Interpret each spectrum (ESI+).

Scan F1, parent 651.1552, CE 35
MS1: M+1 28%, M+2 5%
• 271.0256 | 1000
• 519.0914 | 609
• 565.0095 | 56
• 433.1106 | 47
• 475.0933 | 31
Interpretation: Composition C29H31O17+; not identified further. A better scan would help confirm this. Observed at 3132 s.

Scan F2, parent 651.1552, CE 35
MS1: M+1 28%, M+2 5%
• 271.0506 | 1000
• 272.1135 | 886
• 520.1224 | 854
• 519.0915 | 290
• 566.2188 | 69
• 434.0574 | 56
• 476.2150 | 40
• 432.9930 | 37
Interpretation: Composition C29H31O17+; not identified further. A better scan would help confirm this. Some main peaks are unassigned, so the spectrum may be mixed. Observed at 3133 s.

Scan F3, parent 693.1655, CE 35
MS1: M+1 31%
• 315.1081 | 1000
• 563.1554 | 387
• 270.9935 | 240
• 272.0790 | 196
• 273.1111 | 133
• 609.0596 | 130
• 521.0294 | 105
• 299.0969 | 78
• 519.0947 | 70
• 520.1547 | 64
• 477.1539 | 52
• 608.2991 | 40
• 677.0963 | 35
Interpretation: Formula candidates: C30H30N4NaO14+, score 0.15. Observed at 3133 s.

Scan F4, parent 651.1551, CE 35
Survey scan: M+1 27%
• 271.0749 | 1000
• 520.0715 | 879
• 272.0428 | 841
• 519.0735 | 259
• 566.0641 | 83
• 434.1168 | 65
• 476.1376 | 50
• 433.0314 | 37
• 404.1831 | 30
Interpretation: Ion C29H31O17+, likely [M+H]+ of C29H30O17; structure open. A better scan would help confirm this. Confidence 0.77. Observed at 3134 s.
Assigned peaks: 520.0715 C19H20O17+• | 271.0749 C19H11O2+

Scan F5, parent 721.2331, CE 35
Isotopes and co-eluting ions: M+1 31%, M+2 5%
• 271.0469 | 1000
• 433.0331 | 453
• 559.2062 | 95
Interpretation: Formula candidates: C28H42N4O16P+, score 0.09. Observed at 3135 s.

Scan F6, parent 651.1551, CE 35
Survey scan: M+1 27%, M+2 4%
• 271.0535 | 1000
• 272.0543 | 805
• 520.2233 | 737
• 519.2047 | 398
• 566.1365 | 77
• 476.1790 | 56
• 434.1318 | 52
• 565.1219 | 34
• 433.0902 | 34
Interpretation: Composition C29H31O17+; not identified further. A better scan would help confirm this. Observed at 3136 s.

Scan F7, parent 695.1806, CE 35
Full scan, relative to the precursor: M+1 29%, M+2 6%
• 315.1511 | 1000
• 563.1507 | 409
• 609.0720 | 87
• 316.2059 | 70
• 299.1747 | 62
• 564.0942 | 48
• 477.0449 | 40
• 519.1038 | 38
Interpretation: Composition C31H35O18+; not identified further. A better scan would help confirm this. Some main peaks are unassigned, so the spectrum may be mixed. Observed at 3139 s.

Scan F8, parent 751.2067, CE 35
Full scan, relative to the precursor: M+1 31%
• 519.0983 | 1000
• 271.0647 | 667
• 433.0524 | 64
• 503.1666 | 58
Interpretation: Formula candidates: C28H40N4O18P+, score 0.17. Observed at 3140 s.

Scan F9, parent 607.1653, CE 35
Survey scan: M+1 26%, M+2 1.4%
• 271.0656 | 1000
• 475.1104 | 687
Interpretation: Ion formula probably C28H31O15+. Confidence 0.61. Observed at 3143 s.
Assigned peaks: 475.1104 C19H23O14+ | 271.0656 C8H15O10+
Possible structures for C28H30O15 [M+H]+ (probability): 6''-Acetylapiin, CC(=O)OCC1OC(Oc2cc(O)c3c(=O)cc(-c4ccc(O)cc4)oc3c2)C(OC2OCC(O)(CO)C2O)C(O)C1O, p=0.09 | CC(=O)OC1C(Oc2cc(O)c3c(=O)cc(-c4ccc(O)cc4)oc3c2)OC(COC2OCC(O)(CO)C2O)C(O)C1O, p=0.06 | none of these, p=0.85

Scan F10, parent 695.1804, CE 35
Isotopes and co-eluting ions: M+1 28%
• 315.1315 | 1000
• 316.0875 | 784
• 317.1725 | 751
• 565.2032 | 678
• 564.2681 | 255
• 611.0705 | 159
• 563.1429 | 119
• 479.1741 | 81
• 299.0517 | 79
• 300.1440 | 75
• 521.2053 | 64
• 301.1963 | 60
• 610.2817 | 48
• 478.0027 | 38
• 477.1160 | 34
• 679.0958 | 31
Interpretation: Composition C31H35O18+; not identified further. A better scan would help confirm this. Observed at 3144 s.

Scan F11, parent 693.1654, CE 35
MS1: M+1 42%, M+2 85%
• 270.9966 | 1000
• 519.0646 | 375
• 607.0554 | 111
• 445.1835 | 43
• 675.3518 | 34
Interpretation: Formula candidates: C30H30N4NaO14+, score 0.11. Observed at 3145 s.

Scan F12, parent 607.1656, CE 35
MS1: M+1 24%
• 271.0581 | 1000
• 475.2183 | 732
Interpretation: Ion formula probably C28H31O15+. A better scan would help confirm this. Observed at 3145 s.

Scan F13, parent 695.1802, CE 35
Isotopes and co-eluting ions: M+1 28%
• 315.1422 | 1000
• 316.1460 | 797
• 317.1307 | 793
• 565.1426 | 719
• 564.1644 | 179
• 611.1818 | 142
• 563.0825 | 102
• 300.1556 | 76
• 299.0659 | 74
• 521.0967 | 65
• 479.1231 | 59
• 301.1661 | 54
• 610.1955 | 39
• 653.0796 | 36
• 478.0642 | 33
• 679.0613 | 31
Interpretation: Composition C31H35O18+; not identified further. A better scan would help confirm this. Observed at 3146 s.

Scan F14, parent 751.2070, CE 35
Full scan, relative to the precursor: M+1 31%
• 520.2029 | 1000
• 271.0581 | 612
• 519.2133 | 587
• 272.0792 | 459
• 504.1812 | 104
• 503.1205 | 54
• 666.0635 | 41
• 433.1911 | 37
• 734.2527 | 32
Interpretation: Formula candidates: C28H40N4O18P+, score 0.12. Observed at 3146 s.

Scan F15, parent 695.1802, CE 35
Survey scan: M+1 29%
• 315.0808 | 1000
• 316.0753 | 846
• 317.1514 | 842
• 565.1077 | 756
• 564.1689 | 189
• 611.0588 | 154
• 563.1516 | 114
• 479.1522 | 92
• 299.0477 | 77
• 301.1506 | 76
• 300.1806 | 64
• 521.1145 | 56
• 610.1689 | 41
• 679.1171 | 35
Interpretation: Composition C31H35O18+; not identified further. A better scan would help confirm this. Observed at 3148 s.

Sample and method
Listed for the study as a whole: Petroselinum crispum, blank sample
Acquired on: LTQ-FT (Thermo Fisher Scientific)
This injection: treatment: greenhouse grown; organism: Petroselinum crispum; cultivar: Paramount
Data set: LC-MS analysis of parsley
Repository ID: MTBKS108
